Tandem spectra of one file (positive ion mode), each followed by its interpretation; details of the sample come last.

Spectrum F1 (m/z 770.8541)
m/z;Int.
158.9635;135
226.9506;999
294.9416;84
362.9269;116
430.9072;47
Probably not a sample metabolite as such: salt cluster ion, C11H7O18F6Na10+. Retention 686 s.

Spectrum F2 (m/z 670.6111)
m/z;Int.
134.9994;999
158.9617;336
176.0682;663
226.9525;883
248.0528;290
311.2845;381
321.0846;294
Tentative composition C44H80NO3+. A better scan would help confirm this. Retention 687 s.

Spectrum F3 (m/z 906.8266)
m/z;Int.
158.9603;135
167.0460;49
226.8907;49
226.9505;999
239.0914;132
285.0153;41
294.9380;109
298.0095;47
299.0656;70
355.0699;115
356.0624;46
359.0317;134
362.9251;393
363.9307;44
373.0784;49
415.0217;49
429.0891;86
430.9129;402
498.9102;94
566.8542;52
Probably not a sample metabolite as such: salt cluster ion, C13H13O26Na14+. A better scan would help confirm this. Retention 687 s.

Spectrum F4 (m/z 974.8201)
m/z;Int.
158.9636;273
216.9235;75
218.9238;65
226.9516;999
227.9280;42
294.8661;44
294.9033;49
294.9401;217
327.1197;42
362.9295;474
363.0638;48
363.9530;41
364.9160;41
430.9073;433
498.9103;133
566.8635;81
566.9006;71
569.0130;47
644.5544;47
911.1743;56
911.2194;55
Tentative composition C63H108NO6+. A better scan would help confirm this. Much of the strong signal is not assigned to this ion. Retention 694 s.

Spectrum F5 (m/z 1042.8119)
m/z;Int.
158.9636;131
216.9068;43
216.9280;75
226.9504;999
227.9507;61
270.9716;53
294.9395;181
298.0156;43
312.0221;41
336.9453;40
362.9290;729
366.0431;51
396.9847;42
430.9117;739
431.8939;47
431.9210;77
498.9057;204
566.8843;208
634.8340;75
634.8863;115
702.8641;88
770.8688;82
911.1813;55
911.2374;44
Probably not a sample metabolite as such: salt cluster ion, C15H11O26F6Na14+. Retention 698 s.

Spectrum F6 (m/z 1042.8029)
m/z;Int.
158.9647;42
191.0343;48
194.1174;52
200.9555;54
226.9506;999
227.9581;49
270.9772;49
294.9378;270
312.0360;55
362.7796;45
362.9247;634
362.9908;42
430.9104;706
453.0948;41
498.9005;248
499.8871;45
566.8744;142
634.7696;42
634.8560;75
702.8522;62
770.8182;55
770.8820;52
Probably not a sample metabolite as such: salt cluster ion, C15H13O28F3Na15+. Retention 703 s.

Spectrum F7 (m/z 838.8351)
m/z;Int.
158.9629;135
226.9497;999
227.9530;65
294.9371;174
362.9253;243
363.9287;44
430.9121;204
Probably not a sample metabolite as such: salt cluster ion, C12H8O20F6Na11+. Retention 710 s.

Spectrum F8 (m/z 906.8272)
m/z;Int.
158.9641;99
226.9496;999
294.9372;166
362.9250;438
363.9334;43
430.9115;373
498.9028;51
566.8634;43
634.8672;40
Probably not a sample metabolite as such: salt cluster ion, C13H13O26Na14+. Retention 718 s.

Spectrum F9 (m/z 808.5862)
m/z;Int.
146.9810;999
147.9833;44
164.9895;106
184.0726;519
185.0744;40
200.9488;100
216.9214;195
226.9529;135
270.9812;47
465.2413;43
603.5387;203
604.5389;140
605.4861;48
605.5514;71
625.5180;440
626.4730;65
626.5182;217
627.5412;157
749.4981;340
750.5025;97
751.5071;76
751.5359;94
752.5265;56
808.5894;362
Tentative composition C44H84NNaO8P+. Likely class: Glycerophospholipids. Retention 729 s.
Peak formulas, by exact mass: m/z 749.4981 C41H75NaO8P+ (C3H9N lost) | m/z 605.5514 C39H73O4+ | m/z 146.9810 C2H5NaO4P+

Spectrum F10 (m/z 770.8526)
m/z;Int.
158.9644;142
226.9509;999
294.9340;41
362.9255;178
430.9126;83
Probably not a sample metabolite as such: salt cluster ion, C11H7O18F6Na10+. A better scan would help confirm this. Retention 738 s.

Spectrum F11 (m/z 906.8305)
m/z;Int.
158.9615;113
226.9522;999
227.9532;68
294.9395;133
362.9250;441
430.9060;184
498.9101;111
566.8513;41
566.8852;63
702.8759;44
Probably not a sample metabolite as such: salt cluster ion, C13H13O26Na14+. A better scan would help confirm this. Retention 738 s.

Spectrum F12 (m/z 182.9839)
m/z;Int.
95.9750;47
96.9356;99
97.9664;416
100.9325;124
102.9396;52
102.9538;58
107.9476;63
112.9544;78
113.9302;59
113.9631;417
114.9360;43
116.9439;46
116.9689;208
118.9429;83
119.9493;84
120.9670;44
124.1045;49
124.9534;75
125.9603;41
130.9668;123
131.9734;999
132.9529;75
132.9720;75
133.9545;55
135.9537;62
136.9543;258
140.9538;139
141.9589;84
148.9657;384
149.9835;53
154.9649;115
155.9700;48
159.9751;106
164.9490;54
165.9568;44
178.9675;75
Reads as inorganic or metal-containing ion. Retention 753 s.

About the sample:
Source given for the study: animalia
Mass spectrometer: maXis
Preparation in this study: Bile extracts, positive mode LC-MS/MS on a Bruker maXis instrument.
Method: positive mode LC-MS/MS, maXis
Material: bile
Study: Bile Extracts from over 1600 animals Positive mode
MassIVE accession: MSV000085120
